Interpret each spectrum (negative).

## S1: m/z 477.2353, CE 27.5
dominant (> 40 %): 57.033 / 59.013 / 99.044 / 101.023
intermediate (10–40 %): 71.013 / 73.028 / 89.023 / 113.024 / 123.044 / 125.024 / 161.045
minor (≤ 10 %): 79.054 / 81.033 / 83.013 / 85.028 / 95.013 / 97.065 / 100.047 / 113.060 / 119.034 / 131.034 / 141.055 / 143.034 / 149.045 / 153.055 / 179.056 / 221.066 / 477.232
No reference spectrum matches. Formula candidates: C23H33N4O7-, score 0.14.

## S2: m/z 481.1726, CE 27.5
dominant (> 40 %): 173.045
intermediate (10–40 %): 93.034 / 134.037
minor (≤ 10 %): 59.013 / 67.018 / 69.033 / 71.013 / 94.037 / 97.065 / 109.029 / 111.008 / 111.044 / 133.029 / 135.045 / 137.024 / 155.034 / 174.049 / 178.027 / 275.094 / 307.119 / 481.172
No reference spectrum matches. Formula candidates: C24H25N4O7-, score 0.11.

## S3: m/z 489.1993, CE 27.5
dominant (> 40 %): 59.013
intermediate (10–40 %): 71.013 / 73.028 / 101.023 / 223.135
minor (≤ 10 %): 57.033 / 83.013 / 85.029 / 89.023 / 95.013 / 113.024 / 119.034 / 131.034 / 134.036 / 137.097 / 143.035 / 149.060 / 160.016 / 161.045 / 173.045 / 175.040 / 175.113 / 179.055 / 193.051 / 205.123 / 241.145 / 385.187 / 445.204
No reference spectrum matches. Formula candidates: C23H29N4O8-, score 0.21.

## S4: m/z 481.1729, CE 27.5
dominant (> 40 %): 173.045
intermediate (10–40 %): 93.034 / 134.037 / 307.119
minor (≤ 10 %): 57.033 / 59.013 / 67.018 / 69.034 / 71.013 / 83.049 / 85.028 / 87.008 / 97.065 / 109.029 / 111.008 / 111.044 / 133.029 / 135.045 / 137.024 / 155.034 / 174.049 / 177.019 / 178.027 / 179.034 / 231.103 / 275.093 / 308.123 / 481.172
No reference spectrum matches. Formula candidates: C24H25N4O7-, score 0.16.

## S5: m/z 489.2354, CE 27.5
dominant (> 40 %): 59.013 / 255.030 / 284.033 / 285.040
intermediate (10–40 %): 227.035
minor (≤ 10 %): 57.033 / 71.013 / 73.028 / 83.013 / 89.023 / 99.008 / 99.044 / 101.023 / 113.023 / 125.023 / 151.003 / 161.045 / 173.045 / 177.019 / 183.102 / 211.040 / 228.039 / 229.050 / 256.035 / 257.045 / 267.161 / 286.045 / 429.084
Ion formula probably C23H37O11-. The call may need more than this one scan.

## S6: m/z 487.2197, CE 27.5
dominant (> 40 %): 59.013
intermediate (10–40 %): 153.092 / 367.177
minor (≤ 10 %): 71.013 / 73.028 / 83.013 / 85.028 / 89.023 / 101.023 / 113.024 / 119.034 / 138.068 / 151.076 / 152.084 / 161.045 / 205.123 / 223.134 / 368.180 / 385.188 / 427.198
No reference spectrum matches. Formula candidates: C24H31N4O7-, score 0.16.

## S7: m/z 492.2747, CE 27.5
dominant (> 40 %): 295.229 [C18H31O3- loss of C5H12NO5P] / 492.274 [C23H43NO8P- precursor]
intermediate (10–40 %): 78.958 / 140.011 [C2H7NO4P-] / 195.139 [C12H19O2-] / 196.038 [C5H11NO5P-] / 277.218 [C18H29O2-] / 296.232
minor (≤ 10 %): 59.013 / 61.987 / 113.097 / 122.001 / 152.995 / 171.102 / 173.045 / 177.128 / 179.145 / 196.142 / 214.049 / 278.222
A weak lead: LPE 18:2;O, C23H44NO8P, [M-H]-. Confidence 0.90.

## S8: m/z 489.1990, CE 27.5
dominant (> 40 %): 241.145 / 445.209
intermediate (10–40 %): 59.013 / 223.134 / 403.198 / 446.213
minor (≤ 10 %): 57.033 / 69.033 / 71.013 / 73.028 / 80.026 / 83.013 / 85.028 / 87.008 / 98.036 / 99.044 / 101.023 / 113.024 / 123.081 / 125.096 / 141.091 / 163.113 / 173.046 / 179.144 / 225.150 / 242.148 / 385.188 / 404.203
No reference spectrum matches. Formula candidates: C23H29N4O8-, score 0.15. Low-mass fragments fit 98.036 C3H4N3O-.

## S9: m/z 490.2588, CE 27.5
dominant (> 40 %): 78.958 / 293.213 [C18H29O3- loss of C5H12NO5P] / 490.258 [C23H41NO8P- precursor]
intermediate (10–40 %): 173.045 [C7H9O5-] / 294.216
minor (≤ 10 %): 57.033 / 59.013 / 61.987 / 93.000 / 93.034 / 96.959 / 96.968 / 113.097 [C7H13O-] / 134.037 / 140.011 / 152.995 [C3H6O5P-] / 171.006 [C3H8O6P-] / 183.138 / 195.139 / 196.038 [C5H11NO5P-] / 214.049 [C5H13NO6P-] / 235.170 [C15H23O2-] / 275.202 [C18H27O2-] / 310.295 / 314.174 / 317.140
A weak lead: LPE 18:3;O, C23H42NO8P, [M-H]-. Confidence 0.87.

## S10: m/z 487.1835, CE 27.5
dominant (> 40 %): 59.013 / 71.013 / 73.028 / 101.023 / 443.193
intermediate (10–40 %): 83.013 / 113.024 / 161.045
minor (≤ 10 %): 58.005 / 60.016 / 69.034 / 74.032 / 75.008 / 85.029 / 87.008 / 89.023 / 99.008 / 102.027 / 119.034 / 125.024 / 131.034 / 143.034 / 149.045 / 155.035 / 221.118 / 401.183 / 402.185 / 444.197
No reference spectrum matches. Formula candidates: C23H27N4O8-, score 0.13.

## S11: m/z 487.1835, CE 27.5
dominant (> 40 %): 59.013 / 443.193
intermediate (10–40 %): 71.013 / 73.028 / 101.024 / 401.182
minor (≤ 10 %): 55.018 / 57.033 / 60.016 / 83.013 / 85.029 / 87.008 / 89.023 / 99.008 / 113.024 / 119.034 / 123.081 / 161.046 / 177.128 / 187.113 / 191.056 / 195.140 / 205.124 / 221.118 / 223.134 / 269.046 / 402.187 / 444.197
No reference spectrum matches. Formula candidates: C23H27N4O8-, score 0.11.

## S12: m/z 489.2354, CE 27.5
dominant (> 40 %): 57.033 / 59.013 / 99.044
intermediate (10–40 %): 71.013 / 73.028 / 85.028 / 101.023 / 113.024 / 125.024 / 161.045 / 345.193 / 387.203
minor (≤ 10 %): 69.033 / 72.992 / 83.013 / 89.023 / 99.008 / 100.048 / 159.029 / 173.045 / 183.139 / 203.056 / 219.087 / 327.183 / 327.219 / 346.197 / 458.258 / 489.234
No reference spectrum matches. Formula candidates: C24H33N4O7-, score 0.15.

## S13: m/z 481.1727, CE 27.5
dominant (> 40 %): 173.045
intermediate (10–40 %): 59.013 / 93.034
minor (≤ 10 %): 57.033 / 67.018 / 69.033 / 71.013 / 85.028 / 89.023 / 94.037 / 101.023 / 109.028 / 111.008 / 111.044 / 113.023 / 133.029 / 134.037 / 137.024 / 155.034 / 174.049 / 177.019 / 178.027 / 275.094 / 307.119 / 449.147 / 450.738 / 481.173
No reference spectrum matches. Formula candidates: C24H25N4O7-, score 0.15.

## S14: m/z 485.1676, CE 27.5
dominant (> 40 %): 59.014 [C2H3O2-] / 367.125 [C14H23O11- loss of C8H6O]
intermediate (10–40 %): 69.035 [C4H5O-] / 71.014 [C3H3O2-] / 75.009 [C2H3O3-] / 85.030 [C4H5O2-] / 99.009 [C4H3O3-] / 113.025 [C5H5O3-] / 117.056 [C5H9O3-] / 185.009 [C7H5O6-] / 249.062 [C9H13O8-] / 485.165 [C22H29O12- precursor]
minor (≤ 10 %): 69.030 / 72.993 / 73.030 [C3H5O2-] / 87.009 [C3H3O3-] / 89.025 [C3H5O3-] / 93.035 / 95.014 [C5H3O2-] / 97.030 [C5H5O2-] / 117.035 [C8H5O-] / 173.045 [C7H9O5-] / 231.051 / 267.073 [C9H15O9-] / 309.084 [C11H17O10- loss of C11H12O2] / 317.197 / 349.114 [C14H21O10- loss of C8H8O2] / 368.129
Ion formula probably C22H29O12-. Confidence 0.83.

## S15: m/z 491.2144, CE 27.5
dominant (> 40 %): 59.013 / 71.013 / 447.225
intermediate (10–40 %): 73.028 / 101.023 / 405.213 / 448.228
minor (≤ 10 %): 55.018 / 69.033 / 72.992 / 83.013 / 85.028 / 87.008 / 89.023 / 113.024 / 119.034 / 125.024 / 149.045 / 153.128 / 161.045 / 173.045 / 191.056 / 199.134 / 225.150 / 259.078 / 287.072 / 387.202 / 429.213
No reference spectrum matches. Formula candidates: C23H31N4O8-, score 0.11. Neutral losses: CO2 to 447.225.

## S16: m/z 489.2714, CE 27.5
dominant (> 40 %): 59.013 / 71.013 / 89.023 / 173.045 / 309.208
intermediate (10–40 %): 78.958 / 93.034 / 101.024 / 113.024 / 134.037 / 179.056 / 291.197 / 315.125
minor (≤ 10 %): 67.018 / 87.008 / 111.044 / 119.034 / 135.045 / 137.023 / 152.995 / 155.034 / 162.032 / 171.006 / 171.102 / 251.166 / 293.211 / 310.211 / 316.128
Likely formula C24H42O10 ([M-H]-, ion C24H41O10-).

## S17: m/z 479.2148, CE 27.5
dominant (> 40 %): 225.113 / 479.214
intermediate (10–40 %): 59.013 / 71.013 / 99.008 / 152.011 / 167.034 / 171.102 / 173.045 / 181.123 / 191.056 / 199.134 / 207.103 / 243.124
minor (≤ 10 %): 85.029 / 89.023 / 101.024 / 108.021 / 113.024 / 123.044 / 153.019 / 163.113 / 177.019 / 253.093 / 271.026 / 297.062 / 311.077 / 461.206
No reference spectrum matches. Formula candidates: C22H31N4O8-, score 0.42. Neutral losses: H2O to 461.206. Low-mass fragments fit 163.113 C11H15O-, 108.021 C4H2N3O-.

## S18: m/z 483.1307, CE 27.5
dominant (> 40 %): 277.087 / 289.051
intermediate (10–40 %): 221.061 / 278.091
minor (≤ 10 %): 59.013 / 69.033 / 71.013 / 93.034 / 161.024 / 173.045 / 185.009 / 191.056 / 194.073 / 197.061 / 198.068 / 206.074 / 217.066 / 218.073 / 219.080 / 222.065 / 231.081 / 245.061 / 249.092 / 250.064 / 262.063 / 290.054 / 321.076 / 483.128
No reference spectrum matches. Formula candidates: C26H19N4O6-, score 0.17.

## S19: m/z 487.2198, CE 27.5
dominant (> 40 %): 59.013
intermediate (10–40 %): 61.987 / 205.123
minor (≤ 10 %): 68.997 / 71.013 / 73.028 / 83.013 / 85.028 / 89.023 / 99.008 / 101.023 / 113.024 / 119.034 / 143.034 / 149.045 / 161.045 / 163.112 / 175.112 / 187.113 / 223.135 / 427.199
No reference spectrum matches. Formula candidates: C24H31N4O7-, score 0.13.

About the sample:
Organism listed for the study: Musa balbisiana
Instrument: Q Exactive
Data set: Reference metabolome of Musa balbisiana, several tissues, redundant spectra removed
